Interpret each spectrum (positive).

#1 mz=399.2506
55.058: 1
57.073: 2
59.063: 2
83.085: 1 "C6H11+"
85.029: 4 "C4H5O2+"
95.049: 1 "C6H7O+"
101.096: 2 "C6H13O+"
107.086: 2 "C8H11+"
108.088: 2
119.086: 8 "C9H11+"
120.094: 1
133.064: 4 "C9H9O+"
134.067: 2
135.079: 7
136.081: 6
143.011: 2 "C2H8O5P+"
157.101: 2 "C12H13+"
199.072: 17 "C6H16O5P+"
201.124: 3
207.103: 4
208.098: 2
208.109: 3 "C12H16O3+•"
209.107: 2
225.086: 2
243.099: 1 "C8H20O6P+"
263.125: 3
263.135: 2
264.127: 7
265.130: 8
299.162: 27 "C12H28O6P+"
317.119: 7
340.253: 4
367.174: 1
382.215: 3
382.311: 4
399.248: 100 "C18H40O7P+ (precursor)"
Call: Tentatively Tri(butoxyethyl)phosphate, CCCCOCCOP(=O)(OCCOCCCC)OCCOCCCC or a related isomer (C18H39O7P, [M+H]+). It comes off at 1.2 min.
Candidates for C18H39O7P [M+H]+, with the chance of each: Tri(butoxyethyl)phosphate, CCCCOCCOP(=O)(OCCOCCCC)OCCOCCCC, p=0.67 | tris[1-(2-methylpropoxy)ethyl] phosphate, CC(C)COC(C)OP(=O)(OC(C)OCC(C)C)OC(C)OCC(C)C, p=0.05 | other, p=0.28

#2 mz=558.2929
104.107: 3 "C5H14NO+"
133.087: 1
371.230: 1
372.232: 2
373.234: 2
499.222: 16 "C23H41KO7P+"
500.351: 1
517.357: 1
556.519: 1
558.296: 100 "C26H50KNO7P+ (precursor)"
Call: Tentatively the lipid LPC 18:2 (C26H50NO7P, [M+K]+). This ion alone may not settle the call. It comes off at 1.5 min.

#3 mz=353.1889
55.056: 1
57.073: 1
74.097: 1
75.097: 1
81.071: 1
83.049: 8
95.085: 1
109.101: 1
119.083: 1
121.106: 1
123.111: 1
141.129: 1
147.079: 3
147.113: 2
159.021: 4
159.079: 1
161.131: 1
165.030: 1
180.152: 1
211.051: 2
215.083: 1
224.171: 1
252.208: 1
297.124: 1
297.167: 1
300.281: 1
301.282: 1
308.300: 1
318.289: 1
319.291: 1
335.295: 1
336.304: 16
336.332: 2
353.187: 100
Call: Small ions: 95.085 C7H11+, 81.071 C6H9+. It comes off at 2.0 min.

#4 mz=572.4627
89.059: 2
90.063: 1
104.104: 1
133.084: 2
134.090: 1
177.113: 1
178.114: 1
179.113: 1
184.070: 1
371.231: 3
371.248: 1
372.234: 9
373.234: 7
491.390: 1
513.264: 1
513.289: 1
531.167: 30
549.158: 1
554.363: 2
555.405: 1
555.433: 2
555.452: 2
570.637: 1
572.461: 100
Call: Tentative composition C29H64NO9+. What was isolated is the M+2 isotope of that ion. It comes off at 2.1 min.

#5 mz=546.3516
86.097: 1
146.981: 11 "C2H5NaO4P+"
341.304: 16 "C21H41O3+"
487.278: 45 "C23H45NaO7P+"
544.609: 1
546.351: 100 "C26H54NNaO7P+ (precursor)"
Call: Probably LPC 18:0, C26H54NO7P, as [M+Na]+. It comes off at 2.2 min.

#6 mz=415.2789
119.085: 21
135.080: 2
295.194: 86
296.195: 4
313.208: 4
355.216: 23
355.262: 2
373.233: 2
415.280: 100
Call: Small ions: 119.085 C9H11+. Formula candidates: C21H39N2O6+ 0.18. It comes off at 2.2 min.

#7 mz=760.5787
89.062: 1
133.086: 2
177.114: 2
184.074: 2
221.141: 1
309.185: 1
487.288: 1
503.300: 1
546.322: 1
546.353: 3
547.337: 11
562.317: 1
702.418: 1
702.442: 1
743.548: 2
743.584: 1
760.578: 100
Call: Tentative composition C38H82NO13+. The call may need more than this one scan. It comes off at 2.3 min.

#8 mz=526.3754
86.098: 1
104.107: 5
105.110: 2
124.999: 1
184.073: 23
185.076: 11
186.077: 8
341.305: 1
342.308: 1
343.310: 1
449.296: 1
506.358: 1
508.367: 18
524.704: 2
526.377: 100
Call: Tentative composition C26H55NO7P+. What was isolated is the M+2 isotope of that ion. It comes off at 2.3 min.

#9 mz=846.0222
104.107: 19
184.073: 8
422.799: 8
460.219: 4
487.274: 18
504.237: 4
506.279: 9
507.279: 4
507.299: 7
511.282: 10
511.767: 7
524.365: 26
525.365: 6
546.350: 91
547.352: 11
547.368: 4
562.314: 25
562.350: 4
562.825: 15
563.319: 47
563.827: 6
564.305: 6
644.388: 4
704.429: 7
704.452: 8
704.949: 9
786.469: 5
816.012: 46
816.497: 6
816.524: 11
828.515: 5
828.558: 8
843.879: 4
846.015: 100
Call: Losses from the precursor: CH2O to 816.012. Small ions: 104.107 C5H14NO+. Often a marker: 104.107 (choline); isomers are possible. It comes off at 2.5 min.

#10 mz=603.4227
325.269: 100 "C18H38NaO3+"
603.428: 18 "C34H60NaO7+ (precursor)"
Call: Tentative composition C34H60NaO7+. It comes off at 2.8 min.

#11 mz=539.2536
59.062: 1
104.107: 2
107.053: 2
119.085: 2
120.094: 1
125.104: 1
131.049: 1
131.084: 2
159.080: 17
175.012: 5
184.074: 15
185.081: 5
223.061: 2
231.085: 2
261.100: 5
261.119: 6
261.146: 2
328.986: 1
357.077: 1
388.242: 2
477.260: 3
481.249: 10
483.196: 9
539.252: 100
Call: Small ions: 119.085 C9H11+, 104.107 C5H14NO+. It comes off at 3.0 min.

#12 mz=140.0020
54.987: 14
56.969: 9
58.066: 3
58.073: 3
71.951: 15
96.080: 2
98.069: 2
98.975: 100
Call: Likely inorganic or metal-containing ion. It comes off at 3.1 min.

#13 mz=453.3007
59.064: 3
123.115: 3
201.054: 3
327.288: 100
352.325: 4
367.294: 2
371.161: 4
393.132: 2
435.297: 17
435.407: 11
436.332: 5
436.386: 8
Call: Formula candidates: C29H41O4+ 0.08. It comes off at 3.3 min.

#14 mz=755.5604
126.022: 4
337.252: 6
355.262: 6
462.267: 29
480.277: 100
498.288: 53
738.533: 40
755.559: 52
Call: Losses from the precursor: NH3 to 738.533. Formula candidates: C51H71N4O+ 0.16. It comes off at 3.8 min.

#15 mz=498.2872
126.022: 22 "C2H8NO3S+"
151.115: 4
159.119: 4
184.073: 5
199.146: 4
255.200: 3
319.244: 6 "C21H35S+"
327.286: 17
337.246: 14
344.941: 6
355.265: 14
372.970: 18
377.129: 5
397.301: 6
413.272: 8 "C23H41O4S+"
416.284: 8 "C22H42NO4S+"
421.267: 5
421.363: 5
438.274: 3
438.311: 6
445.365: 4
445.415: 3
457.325: 3
462.266: 22 "C26H40NO4S+"
463.122: 3
463.268: 3
463.280: 4
463.376: 13
463.407: 7
480.277: 100 "C26H42NO5S+"
480.340: 4
480.390: 9
481.267: 4
481.286: 3
481.324: 9
498.290: 97 "C26H44NO6S+ (precursor)"
Call: Likely formula C26H43NO6S ([M+H]+, ion C26H44NO6S+). It comes off at 3.9 min.

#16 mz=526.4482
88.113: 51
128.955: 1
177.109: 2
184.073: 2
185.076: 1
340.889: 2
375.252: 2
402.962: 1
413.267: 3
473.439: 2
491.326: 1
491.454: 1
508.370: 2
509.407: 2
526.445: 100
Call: Small ions: 88.113 C5H14N+. Formula candidates: C31H60NO5+ 0.12. It comes off at 4.1 min.

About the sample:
Organism or sample type: Mus musculus
Time: 16 weeks of age
Strain: C57BL/6
Treatment: high-fat diet plus streptozotocin
Material: plasma
Title: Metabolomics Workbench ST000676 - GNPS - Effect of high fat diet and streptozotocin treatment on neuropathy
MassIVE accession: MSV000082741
